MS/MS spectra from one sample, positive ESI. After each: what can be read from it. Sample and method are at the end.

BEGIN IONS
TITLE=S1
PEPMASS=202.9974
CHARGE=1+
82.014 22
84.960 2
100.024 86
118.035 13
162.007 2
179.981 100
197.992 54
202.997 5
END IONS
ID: Probably not a sample metabolite as such: magnesium adduct ion, MgC4H7N2O4S+. (p = 0.50).

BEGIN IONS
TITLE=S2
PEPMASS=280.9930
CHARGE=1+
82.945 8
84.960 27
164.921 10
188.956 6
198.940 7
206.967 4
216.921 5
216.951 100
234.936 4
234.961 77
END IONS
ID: Likely inorganic or metal-containing ion. (p = 0.80).

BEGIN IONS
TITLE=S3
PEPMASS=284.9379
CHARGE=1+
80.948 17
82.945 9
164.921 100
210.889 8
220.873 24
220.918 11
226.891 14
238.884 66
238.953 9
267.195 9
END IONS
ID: Likely inorganic or metal-containing ion. (p = 0.80).

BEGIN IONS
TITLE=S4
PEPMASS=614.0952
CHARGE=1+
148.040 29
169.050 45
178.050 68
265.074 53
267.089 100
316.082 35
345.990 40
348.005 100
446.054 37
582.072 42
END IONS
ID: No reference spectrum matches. No formula scored well. Neutral losses: CH4O to 582.072.

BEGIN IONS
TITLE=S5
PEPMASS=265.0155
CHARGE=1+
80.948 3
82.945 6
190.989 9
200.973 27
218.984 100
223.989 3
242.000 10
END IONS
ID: Likely metal adduct ion. (p = 0.66).

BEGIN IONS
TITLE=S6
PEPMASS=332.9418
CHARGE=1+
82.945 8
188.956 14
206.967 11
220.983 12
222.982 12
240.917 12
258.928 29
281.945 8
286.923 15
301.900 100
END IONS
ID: Likely inorganic or metal-containing ion. (p = 0.80).

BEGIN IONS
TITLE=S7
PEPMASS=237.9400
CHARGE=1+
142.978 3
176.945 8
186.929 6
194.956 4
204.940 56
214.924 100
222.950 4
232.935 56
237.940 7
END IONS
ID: Likely inorganic or metal-containing ion. (p = 0.80).

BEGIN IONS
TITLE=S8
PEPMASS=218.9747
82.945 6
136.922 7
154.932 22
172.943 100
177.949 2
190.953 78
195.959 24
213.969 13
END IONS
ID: Likely inorganic or metal-containing ion. (p = 0.80).

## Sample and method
MS platform: Q Exactive
Preparation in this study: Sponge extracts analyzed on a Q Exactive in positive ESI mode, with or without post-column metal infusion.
Method: positive mode, V/Ca/Mg infusion
Material: sponge extract
Project: 06102022 QE pos-mode
Tags: sponge, metal, halogen
